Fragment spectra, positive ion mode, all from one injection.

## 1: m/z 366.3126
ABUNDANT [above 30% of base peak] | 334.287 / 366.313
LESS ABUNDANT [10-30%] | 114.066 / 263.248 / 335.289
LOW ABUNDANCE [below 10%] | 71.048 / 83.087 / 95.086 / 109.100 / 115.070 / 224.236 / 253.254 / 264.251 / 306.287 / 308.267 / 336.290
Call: C21H40N3O2+; most likely C21H39N3O2 as [M+H]+. No structure assigned. RT = 7.4 min

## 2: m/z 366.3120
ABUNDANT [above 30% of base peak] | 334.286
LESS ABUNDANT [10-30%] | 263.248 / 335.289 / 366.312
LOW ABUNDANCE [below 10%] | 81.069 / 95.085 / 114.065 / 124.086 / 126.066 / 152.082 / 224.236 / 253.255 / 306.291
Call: Ion formula probably C21H40N3O2+. RT = 7.5 min.
Assigned peaks: 114.065: C4H8N3O+; 263.248: C17H31N2+; 306.291: C19H36N3+ (loss of C2H4O2); 334.286: C20H36N3O+ (loss of CH4O); 366.312: C21H40N3O2+ (precursor)

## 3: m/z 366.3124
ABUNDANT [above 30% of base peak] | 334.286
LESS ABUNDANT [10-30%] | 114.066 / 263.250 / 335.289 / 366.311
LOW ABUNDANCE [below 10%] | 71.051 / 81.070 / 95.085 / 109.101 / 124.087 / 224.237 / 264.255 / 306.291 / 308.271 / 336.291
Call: C21H40N3O2+; most likely C21H39N3O2 as [M+H]+. No structure assigned. RT = 7.6 min.
Assigned peaks: 114.066: C4H8N3O+; 306.291: C19H36N3+ (loss of C2H4O2); 334.286: C20H36N3O+ (loss of CH4O); 366.311: C21H40N3O2+ (precursor)

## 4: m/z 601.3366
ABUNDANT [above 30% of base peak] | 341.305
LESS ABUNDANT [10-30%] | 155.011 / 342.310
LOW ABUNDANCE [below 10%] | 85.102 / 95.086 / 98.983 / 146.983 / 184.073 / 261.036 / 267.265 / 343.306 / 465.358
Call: Likely the lipid LPI 18:0 (C27H53O12P, [M+H]+). RT = 7.6 min.
Assigned peaks: 85.102: C6H13+; 95.086: C7H11+; 98.983: H4O4P+; 146.983: C4H4O4P+; 155.011: C3H8O5P+; 341.305: C21H41O3+

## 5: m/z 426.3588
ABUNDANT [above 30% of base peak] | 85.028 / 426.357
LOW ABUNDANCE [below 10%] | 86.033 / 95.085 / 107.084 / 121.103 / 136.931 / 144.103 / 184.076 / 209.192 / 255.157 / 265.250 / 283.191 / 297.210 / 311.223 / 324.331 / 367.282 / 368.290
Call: Ion formula probably C25H48NO4+. Likely class: Fatty Acyls. This scan alone may not settle the call. RT = 7.7 min.
Assigned peaks: 85.028: C4H5O2+; 95.085: C7H11+; 144.103: C7H14NO2+; 283.191: C16H27O4+; 426.357: C25H48NO4+ (precursor)

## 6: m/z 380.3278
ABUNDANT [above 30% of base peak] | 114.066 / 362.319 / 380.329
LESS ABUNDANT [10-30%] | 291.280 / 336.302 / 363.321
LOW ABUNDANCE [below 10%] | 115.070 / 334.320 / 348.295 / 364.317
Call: Composition C22H42N3O2+; not identified further. This scan alone may not settle the call. RT = 7.7 min

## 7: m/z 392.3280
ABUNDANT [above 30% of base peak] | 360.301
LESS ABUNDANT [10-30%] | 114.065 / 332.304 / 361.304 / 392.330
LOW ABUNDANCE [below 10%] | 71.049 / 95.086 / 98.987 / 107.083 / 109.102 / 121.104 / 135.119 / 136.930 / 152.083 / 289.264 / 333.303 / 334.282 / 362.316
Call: Neutral losses: CH4O to 360.301. Fragments with one fitting formula: 109.102 C8H13+. Tentative formulas, best first: C23H42N3O2+ (49% of fragment height). RT = 7.8 min

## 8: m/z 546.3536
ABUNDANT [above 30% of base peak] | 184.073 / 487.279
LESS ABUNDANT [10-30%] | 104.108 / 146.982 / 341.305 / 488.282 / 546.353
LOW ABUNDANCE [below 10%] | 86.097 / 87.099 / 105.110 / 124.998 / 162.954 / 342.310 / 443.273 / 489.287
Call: A weak lead: LPC 18:0, C26H54NO7P, [M+Na]+. RT = 7.8 min.
Assigned peaks: 86.097: C5H12N+; 104.108: C5H14NO+; 146.982: C2H5NaO4P+; 341.305: C21H41O3+; 487.279: C23H45NaO7P+ (loss of C3H9N); 546.353: C26H54NNaO7P+ (precursor)

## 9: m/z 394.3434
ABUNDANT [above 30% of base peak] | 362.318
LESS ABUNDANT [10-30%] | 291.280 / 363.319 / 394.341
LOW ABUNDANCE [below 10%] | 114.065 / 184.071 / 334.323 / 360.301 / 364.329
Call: Neutral losses: CH4O to 362.318. Tentative formulas, best first: C23H44N3O2+ (62% of fragment height). The first would be C23H43N3O2 as [M+H]+. If C23H44N3O2+: fragments: 362.318 C22H40N3O+, 360.301 C22H38N3O+, 334.323 C21H40N3+, 291.280 C19H35N2+. RT = 8.1 min

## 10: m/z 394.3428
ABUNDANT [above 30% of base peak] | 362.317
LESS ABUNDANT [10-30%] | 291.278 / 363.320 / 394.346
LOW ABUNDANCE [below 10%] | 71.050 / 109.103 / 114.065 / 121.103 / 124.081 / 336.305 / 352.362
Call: Neutral losses: CH4O to 362.317. Fragments with one fitting formula: 71.050 C4H7O+. Tentative formulas, best first: C23H44N3O2+ (35% of fragment height). RT = 8.2 min

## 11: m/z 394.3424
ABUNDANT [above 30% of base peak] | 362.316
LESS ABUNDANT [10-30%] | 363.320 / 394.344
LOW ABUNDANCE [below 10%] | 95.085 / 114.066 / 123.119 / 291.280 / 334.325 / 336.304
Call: Neutral losses: CH4O to 362.316. Fragments with one fitting formula: 114.066 C4H8N3O+. Tentative formulas, best first: C23H44N3O2+ (53% of fragment height). RT = 8.3 min

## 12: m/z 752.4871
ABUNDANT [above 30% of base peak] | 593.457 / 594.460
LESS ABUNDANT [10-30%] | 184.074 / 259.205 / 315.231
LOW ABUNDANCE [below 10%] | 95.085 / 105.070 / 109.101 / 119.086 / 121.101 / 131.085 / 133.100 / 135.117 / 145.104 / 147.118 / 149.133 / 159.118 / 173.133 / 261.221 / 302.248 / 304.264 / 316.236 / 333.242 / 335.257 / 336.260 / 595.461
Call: Ion formula probably C41H71NO9P+. RT = 8.6 min.
Assigned peaks: 131.085: C10H11+; 173.133: C13H17+; 184.074: C5H15NO4P+; 259.205: C18H27O+; 335.257: C21H35O3+; 593.457: C39H61O4+

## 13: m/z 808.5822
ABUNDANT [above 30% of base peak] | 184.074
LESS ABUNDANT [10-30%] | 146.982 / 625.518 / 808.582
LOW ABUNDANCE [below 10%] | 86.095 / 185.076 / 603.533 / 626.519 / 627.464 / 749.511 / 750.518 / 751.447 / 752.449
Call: Ion formula probably C44H84NNaO8P+. Another ion of the same compound would help confirm this. RT = 8.9 min.
Assigned peaks: 146.982: C2H5NaO4P+; 603.533: C37H72NaO4+; 749.511: C41H75NaO8P+ (loss of C3H9N); 808.582: C44H84NNaO8P+ (precursor)

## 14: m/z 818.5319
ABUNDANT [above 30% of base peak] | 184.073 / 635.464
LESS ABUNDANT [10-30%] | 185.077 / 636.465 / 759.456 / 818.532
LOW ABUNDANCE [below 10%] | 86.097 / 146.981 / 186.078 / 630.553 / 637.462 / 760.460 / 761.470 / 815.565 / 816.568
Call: Ion formula probably C44H78NNaO9P+. RT = 9.0 min.
Assigned peaks: 86.097: C5H12N+; 759.456: C41H69NaO9P+ (loss of C3H9N); 818.532: C44H78NNaO9P+ (precursor)

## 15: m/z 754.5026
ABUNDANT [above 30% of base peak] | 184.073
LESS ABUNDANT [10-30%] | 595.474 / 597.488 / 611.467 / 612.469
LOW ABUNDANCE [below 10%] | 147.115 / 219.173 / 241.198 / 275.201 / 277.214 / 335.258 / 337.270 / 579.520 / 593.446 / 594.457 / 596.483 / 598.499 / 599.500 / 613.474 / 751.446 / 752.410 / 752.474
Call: Likely the lipid PS O-35:5 (C41H72NO9P, [M+H]+). RT = 9.0 min.
Assigned peaks: 184.073: C5H15NO4P+; 219.173: C15H23O+; 275.201: C18H27O2+; 335.258: C21H35O3+; 595.474: C39H63O4+; 597.488: C39H65O4+; 612.469: C39H65O3P+•

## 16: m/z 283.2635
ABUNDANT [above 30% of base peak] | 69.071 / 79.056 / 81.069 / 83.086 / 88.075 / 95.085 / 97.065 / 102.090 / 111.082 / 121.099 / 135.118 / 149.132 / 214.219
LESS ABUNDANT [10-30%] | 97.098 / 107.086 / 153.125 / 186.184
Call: C18H35O2+; most likely C18H34O2 as [M+H]+. No structure assigned. Much of the strong signal is not assigned to this ion. RT = 9.1 min

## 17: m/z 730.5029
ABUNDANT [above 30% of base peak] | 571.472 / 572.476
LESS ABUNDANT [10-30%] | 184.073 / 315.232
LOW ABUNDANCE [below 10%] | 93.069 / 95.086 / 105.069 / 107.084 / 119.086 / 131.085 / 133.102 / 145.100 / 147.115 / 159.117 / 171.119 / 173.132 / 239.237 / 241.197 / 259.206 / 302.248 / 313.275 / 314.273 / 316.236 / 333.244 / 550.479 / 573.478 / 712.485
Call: Ion formula probably C39H73NO9P+. RT = 9.2 min.
Assigned peaks: 119.086: C9H11+; 131.085: C10H11+; 133.102: C10H13+; 184.073: C5H15NO4P+; 239.237: C16H31O+; 259.206: C18H27O+; 315.232: C21H31O2+; 571.472: C37H63O4+

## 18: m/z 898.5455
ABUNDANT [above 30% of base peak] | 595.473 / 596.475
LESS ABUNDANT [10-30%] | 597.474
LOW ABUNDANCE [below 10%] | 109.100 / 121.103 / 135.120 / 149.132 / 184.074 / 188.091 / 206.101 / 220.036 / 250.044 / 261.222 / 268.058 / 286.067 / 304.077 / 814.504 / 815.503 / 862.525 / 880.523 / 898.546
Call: Ion formula probably C47H81NO13P+. RT = 9.5 min.
Assigned peaks: 188.091: C8H14NO4+; 220.036: C7H11NO5P+; 268.058: C8H15NO7P+; 595.473: C39H63O4+; 597.474: C35H65O7+; 814.504: C46H73NO9P+ (loss of CH8O4); 898.546: C47H81NO13P+ (precursor)

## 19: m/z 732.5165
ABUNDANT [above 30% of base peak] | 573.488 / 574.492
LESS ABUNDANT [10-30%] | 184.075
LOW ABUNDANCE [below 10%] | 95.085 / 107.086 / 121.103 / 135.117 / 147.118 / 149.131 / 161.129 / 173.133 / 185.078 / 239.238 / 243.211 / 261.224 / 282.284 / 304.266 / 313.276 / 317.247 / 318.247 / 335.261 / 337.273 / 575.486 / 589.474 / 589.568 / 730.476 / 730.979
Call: Ion formula probably C39H75NO9P+. RT = 9.5 min.
Assigned peaks: 317.247: C21H33O2+; 573.488: C37H65O4+

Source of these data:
Source given for the study: food metagenome
Acquired on: maXis
Preparation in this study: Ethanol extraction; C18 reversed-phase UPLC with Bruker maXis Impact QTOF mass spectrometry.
Method: C18 RP-UPLC, Bruker maXis Impact QTOF
Material: food
Extract: ethanol
Study: ONR - Human Diet - QTOF
Keywords: food
